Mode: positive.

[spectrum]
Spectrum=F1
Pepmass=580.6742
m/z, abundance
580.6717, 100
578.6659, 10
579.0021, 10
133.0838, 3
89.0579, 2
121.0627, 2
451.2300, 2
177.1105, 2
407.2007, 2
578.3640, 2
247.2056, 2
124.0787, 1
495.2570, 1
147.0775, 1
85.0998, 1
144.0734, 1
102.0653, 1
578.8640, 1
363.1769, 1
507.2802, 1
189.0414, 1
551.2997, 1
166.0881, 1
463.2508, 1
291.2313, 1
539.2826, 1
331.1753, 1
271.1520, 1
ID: Fragments with one fitting formula: 89.0579 C4H9O2+, 85.0998 C6H13+. Often a marker: 89.0579 (polyethylene glycol unit); isomers are possible. No formula scored well. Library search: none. RT 6.9 min.

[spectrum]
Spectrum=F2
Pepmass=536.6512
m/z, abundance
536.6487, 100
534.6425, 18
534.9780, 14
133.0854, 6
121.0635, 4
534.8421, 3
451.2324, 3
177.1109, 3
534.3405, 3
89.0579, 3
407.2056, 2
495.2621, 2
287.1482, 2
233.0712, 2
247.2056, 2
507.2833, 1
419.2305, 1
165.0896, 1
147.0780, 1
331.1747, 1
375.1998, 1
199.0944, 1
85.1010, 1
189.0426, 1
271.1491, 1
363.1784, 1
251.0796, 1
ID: Fragments with one fitting formula: 89.0579 C4H9O2+, 85.1010 C6H13+. Often a marker: 89.0579 (polyethylene glycol unit); isomers are possible. No formula scored well. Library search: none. RT 6.9 min.

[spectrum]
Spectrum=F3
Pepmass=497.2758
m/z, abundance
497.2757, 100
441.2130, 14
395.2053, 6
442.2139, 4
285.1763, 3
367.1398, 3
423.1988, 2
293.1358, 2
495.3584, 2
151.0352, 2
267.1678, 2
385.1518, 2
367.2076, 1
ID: Tentatively bis(2,4-ditert-butylphenyl) hydrogen phosphate, CC(C)(C)c1ccc(OP(=O)(O)Oc2ccc(C(C)(C)C)cc2C(C)(C)C)c(C(C)(C)C)c1 (C28H43O4P, [M+Na]+). Class: Organic phosphoric acids and derivatives. Another ion of the same compound would help confirm this. RT 7.7 min.
Annotated peaks: 367.1398 C20H25NaO3P+; 385.1518 C20H27NaO4P+; 441.2130 C24H35NaO4P+ loss of C4H8; 497.2757 C28H43NaO4P+ precursor

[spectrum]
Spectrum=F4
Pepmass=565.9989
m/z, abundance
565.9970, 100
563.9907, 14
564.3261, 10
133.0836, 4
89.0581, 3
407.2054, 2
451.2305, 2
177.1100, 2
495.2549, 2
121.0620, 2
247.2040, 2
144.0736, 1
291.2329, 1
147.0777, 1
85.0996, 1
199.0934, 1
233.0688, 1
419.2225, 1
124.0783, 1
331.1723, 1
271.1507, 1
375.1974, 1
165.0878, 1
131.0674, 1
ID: Fragments with one fitting formula: 89.0581 C4H9O2+, 85.0996 C6H13+. Often a marker: 89.0581 (polyethylene glycol unit); isomers are possible. No formula scored well. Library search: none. RT 6.9 min.

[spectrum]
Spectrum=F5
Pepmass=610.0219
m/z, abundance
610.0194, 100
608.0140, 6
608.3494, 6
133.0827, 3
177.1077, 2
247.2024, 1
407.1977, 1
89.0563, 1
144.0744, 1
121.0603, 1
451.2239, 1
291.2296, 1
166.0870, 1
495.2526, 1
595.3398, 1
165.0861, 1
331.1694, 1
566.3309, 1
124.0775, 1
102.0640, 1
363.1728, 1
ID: Fragments with one fitting formula: 144.0744 C5H10N3O2+, 102.0640 C3H8N3O+. No formula scored well. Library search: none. RT 6.9 min.

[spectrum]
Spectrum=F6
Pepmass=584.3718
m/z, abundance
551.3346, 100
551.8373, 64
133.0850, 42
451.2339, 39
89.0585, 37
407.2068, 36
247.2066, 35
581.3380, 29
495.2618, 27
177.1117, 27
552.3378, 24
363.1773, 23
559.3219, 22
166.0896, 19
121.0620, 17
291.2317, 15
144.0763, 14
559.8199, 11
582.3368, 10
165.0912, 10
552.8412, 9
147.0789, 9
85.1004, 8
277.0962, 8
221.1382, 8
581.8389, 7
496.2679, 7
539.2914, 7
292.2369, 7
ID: Fragments with one fitting formula: 89.0585 C4H9O2+, 85.1004 C6H13+. Often a marker: 89.0585 (polyethylene glycol unit); isomers are possible. No formula scored well. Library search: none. RT 7.0 min.

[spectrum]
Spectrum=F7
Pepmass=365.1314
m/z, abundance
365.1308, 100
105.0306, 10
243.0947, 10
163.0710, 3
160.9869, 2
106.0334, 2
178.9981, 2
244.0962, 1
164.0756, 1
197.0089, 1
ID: Tentatively Di(propylene glycol) dibenzoate, CC(COCC(C)OC(=O)c1ccccc1)OC(=O)c1ccccc1 (C20H22O5, [M+Na]+). Class: Benzene and substituted derivatives. RT 6.8 min.
Annotated peaks: 105.0306 C5H6NaO+; 163.0710 C8H12NaO2+; 365.1308 C20H22NaO5+ precursor
Chance of each structure for C20H22O5 [M+Na]+: 54% Di(propylene glycol) dibenzoate, CC(COCC(C)OC(=O)c1ccccc1)OC(=O)c1ccccc1; 16% 2-(2-benzoyloxypropoxy)propyl benzoate, CC(COC(=O)c1ccccc1)OCC(C)OC(=O)c1ccccc1; 7% 2-(1-benzoyloxypropan-2-yloxy)propyl benzoate, CC(COC(=O)c1ccccc1)OC(C)COC(=O)c1ccccc1; 23% something else

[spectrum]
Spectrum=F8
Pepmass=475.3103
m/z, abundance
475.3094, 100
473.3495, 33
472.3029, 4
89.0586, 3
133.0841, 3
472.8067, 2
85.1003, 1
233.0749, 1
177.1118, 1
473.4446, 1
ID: Ion formula probably C27H43N2O5+. The call may need more than this one scan. RT 7.2 min.

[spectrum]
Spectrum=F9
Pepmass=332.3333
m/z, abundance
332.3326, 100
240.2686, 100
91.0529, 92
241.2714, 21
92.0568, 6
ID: Tentatively Benzyl-dimethyl-tetradecylammonium, CCCCCCCCCCCCCC[N+](C)(C)Cc1ccccc1 or a related isomer (C23H42N, [M]+). RT 7.1 min.
Annotated peaks: 91.0529 C7H7+; 240.2686 C16H34N+ loss of C7H8; 332.3326 C23H42N+ precursor
Chance of each structure: 36% Benzyl-dimethyl-tetradecylammonium, CCCCCCCCCCCCCC[N+](C)(C)Cc1ccccc1 as [M]+; 3% N-benzylhexadecan-1-amine, CCCCCCCCCCCCCCCCNCc1ccccc1 as [M+H]+; 61% something else

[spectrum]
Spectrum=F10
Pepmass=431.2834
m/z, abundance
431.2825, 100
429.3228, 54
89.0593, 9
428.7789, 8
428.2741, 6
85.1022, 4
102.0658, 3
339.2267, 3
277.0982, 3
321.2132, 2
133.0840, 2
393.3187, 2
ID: Fragments with one fitting formula: 89.0593 C4H9O2+, 85.1022 C6H13+. Often a marker: 89.0593 (polyethylene glycol unit); isomers are possible. No formula scored well. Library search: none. RT 7.2 min.

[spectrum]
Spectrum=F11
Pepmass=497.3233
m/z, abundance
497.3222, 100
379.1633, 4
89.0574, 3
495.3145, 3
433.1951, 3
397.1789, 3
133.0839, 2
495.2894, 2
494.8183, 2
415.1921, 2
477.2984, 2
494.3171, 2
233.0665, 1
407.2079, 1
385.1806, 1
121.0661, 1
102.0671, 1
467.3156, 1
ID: Mass differences fit CH2O to 467.3156. Fragments with one fitting formula: 89.0574 C4H9O2+. Often a marker: 89.0574 (polyethylene glycol unit); isomers are possible. No formula scored well. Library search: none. RT 7.1 min.

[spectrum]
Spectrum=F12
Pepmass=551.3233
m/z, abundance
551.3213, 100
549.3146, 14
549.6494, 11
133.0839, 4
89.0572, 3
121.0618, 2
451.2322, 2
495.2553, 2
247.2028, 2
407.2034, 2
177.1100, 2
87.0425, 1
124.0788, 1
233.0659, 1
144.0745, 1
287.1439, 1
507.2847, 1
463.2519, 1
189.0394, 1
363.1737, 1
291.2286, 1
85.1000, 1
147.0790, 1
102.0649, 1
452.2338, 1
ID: Fragments with one fitting formula: 144.0745 C5H10N3O2+, 87.0425 C4H7O2+, 85.1000 C6H13+. No formula scored well. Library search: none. RT 6.9 min.

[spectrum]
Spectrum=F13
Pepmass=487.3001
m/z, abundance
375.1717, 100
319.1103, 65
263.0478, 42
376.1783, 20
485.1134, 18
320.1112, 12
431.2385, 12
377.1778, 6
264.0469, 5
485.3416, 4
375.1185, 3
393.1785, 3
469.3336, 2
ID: Tentatively CC(C)(C)c1cc2c(c(C(C)(C)C)c1)OP(=O)(O)Oc1c(cc(C(C)(C)C)cc1C(C)(C)C)C2 (C29H43O4P, [M+H]+). Class: Organic phosphoric acids and derivatives. RT 7.8 min.
Annotated peaks: 319.1103 C17H20O4P+; 375.1717 C21H28O4P+
Chance of each structure for C29H43O4P [M+H]+: 58% CC(C)(C)c1cc2c(c(C(C)(C)C)c1)OP(=O)(O)Oc1c(cc(C(C)(C)C)cc1C(C)(C)C)C2; 42% something else

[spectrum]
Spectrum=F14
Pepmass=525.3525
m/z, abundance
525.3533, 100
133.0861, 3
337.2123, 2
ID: Ion formula probably C31H50NaO5+. Another ion of the same compound would help confirm this. RT 7.7 min.
Annotated peaks: 337.2123 C21H30NaO2+; 525.3533 C31H50NaO5+ precursor

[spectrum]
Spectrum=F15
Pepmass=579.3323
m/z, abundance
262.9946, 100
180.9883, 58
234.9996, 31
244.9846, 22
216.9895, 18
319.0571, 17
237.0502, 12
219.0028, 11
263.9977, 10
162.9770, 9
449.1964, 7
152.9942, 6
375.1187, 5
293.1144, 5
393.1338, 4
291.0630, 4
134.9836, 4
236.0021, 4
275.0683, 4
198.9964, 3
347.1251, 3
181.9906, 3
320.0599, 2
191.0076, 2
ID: Ion formula probably C28H52O10P+. A better scan would help confirm this. RT 8.2 min.
Annotated peaks: 152.9942 C3H6O5P+; 162.9770 C4H4O5P+; 180.9883 C4H6O6P+; 216.9895 C7H6O6P+; 219.0028 C7H8O6P+; 237.0502 C8H14O6P+; 244.9846 C8H6O7P+; 449.1964 C20H34O9P+
Chance of each structure for C28H51O10P [M+H]+: 11% CCCCOC(=O)CC(C(=O)OCCCC)P(=O)(OCCCC)C(CC(=O)OCCCC)C(=O)OCCCC (in silico); 89% something else

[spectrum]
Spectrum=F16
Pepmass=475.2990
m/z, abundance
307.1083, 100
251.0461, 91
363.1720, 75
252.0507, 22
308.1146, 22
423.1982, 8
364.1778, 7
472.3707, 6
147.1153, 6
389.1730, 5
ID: Tentatively bis(2,4-ditert-butylphenyl) hydrogen phosphate, CC(C)(C)c1ccc(OP(=O)(O)Oc2ccc(C(C)(C)C)cc2C(C)(C)C)c(C(C)(C)C)c1 (C28H43O4P, [M+H]+). Class: Organic phosphoric acids and derivatives. A better scan would help confirm this. RT 8.0 min.
Annotated peaks: 147.1153 C11H15+; 307.1083 C16H20O4P+; 363.1720 C20H28O4P+
Chance of each structure for C28H43O4P [M+H]+: 50% bis(2,4-ditert-butylphenyl) hydrogen phosphate, CC(C)(C)c1ccc(OP(=O)(O)Oc2ccc(C(C)(C)C)cc2C(C)(C)C)c(C(C)(C)C)c1; 50% something else

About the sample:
Organism: Homo sapiens
MS platform: maXis
Method: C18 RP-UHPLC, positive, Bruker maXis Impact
Material: vaginal swab
Clinical group: pregnant
Treatment: after probiotic supplement
Title: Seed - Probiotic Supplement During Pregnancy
